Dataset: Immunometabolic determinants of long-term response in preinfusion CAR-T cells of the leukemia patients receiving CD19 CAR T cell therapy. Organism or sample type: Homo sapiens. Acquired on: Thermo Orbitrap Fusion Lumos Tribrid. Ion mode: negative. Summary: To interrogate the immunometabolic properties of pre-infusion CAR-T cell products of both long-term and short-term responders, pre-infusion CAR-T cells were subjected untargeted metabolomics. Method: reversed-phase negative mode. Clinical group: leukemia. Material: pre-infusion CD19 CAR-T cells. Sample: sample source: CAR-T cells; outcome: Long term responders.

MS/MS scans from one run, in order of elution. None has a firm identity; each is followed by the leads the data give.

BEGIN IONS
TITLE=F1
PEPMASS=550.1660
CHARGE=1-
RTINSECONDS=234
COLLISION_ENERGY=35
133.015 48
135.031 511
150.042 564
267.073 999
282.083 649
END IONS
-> Unassigned.

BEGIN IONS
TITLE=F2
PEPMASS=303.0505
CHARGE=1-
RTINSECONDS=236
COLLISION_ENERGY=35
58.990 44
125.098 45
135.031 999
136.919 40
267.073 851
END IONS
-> Ion C10H12ClN4O5-, likely [M+Cl]- of C10H12N4O5; structure open.
Possible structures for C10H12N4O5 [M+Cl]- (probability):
- Inosine, O=c1nc[nH]c2c1ncn2C1OC(CO)C(O)C1O, p=16%
- Allopurinol riboside, OCC1OC(n2ncc3c(O)ncnc32)C(O)C1O, p=7%
- O=c1ncn(C2OC(CO)C(O)C2O)c2nc[nH]c12, p=4%
- not listed, p=73%
Peak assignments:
- 267.073 C10H11N4O5-
- 135.031 C5H3N4O-

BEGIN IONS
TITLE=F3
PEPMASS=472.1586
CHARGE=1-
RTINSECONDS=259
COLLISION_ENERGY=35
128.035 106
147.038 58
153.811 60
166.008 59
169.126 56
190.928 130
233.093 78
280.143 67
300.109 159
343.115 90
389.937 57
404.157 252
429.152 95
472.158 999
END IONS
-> Ion C20H22N7O7-, likely [M-H]- of C20H23N7O7; structure open. A better scan would help confirm this.
Possible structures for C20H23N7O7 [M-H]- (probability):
- N=c1nc(O)c2c([nH]1)N=CC(CNc1ccc(C(=O)NC(CCC(=O)O)C(=O)O)cc1)N2CO, p=13%
- CN1C(=O)c2nc(N)nc(=O)n2CC1CNc1ccc(C(=O)NC(CCC(=O)O)C(=O)O)cc1, p=6%
- Nc1nc(O)c2c(n1)NC(CNc1ccc(C(=O)NC(CCC(=O)O)C(=O)O)cc1)CN2C=O, p=4%
- not listed, p=77%
Peak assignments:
- 472.158 C20H22N7O7- (precursor)
- 429.152 C19H21N6O6-
- 404.157 C18H22N5O6-
- 343.115 C15H15N6O4-
- 300.109 C14H14N5O3-
- 233.093 C12H13N2O3-
- 128.035 C5H6NO3-

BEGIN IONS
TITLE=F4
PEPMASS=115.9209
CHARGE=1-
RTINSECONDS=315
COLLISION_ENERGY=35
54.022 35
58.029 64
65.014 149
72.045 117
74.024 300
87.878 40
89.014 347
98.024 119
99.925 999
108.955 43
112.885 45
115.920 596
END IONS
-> Unassigned. The spectrum may be mixed.

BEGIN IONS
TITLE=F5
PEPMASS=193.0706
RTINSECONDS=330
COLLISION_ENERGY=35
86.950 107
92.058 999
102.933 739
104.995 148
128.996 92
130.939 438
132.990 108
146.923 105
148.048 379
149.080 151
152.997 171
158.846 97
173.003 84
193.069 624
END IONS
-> Neutral losses: CO2 to 149.080, CH3NO to 148.048.

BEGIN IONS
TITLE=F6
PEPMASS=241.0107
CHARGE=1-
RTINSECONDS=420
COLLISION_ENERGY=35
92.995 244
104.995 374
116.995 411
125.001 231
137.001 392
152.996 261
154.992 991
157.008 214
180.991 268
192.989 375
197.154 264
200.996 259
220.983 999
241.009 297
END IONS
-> The ion is C6H4F7O2-.
Peak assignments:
- 241.009 C6H4F7O2- (precursor)
- 192.989 C5F7-
- 157.008 C5H2F5-
- 154.992 C5F5-
- 152.996 C5HF4O-
- 137.001 C5HF4-
- 116.995 C5F3-
- 104.995 C4F3-
- 92.995 C3F3-

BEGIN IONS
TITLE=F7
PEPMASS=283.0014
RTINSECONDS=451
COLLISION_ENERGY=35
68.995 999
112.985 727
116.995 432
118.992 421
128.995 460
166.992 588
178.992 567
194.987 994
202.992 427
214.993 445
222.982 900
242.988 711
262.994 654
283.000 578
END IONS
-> Neutral losses: HF to 262.994.

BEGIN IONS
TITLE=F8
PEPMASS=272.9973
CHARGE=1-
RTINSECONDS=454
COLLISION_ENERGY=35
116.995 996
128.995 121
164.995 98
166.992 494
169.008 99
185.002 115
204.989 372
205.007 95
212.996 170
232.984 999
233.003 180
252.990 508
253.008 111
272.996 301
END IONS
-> Neutral losses: HF to 252.990.

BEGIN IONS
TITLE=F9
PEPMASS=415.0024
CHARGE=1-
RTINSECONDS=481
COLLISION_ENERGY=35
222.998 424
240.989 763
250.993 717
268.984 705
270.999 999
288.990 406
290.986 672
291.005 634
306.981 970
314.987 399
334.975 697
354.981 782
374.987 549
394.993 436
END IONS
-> Neutral losses: HF to 394.993, C2H4O2 to 354.981. The spectrum may be mixed.

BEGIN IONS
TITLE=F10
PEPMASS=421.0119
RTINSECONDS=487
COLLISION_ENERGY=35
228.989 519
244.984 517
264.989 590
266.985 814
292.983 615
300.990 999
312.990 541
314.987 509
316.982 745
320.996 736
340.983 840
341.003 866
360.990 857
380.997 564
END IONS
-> Neutral losses: C2H4O2 to 360.990. The spectrum may be mixed.

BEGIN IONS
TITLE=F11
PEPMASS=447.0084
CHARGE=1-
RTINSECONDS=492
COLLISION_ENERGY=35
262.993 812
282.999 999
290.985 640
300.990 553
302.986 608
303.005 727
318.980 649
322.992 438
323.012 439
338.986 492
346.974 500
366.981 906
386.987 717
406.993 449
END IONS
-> Neutral losses: C2H4O2 to 386.987. The spectrum may be mixed.

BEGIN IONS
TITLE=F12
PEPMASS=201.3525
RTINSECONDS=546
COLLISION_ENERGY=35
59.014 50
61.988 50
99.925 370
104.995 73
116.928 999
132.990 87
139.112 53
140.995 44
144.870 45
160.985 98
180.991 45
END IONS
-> Unknown. The spectrum may be mixed.

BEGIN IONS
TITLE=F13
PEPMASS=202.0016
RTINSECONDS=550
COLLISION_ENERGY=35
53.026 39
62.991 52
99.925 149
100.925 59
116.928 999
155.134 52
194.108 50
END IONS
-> Reads as inorganic or metal-containing ion.

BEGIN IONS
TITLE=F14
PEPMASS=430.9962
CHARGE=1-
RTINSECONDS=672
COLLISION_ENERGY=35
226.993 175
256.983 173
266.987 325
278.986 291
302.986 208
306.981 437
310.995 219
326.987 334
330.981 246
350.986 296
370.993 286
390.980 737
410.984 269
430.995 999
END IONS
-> Best ion formula, uncertain: C17H8F5N2O2S2-. The spectrum may be mixed.
Peak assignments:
- 430.995 C17H8F5N2O2S2- (precursor)
- 310.995 C15H4F5S-

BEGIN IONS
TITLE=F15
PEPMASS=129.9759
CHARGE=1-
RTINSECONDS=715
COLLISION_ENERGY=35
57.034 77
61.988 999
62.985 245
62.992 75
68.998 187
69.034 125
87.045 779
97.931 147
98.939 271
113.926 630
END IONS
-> Unassigned.

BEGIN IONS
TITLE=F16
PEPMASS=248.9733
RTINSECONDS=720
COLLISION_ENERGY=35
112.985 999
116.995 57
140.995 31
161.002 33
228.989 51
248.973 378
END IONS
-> Reads as inorganic or metal-containing ion. A better scan would help confirm this. The spectrum may be mixed.

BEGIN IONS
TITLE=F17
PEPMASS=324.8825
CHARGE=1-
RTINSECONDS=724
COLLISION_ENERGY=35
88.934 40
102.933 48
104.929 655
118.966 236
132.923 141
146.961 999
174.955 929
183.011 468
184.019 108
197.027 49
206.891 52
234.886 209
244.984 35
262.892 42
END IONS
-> Reads as inorganic or metal-containing ion.
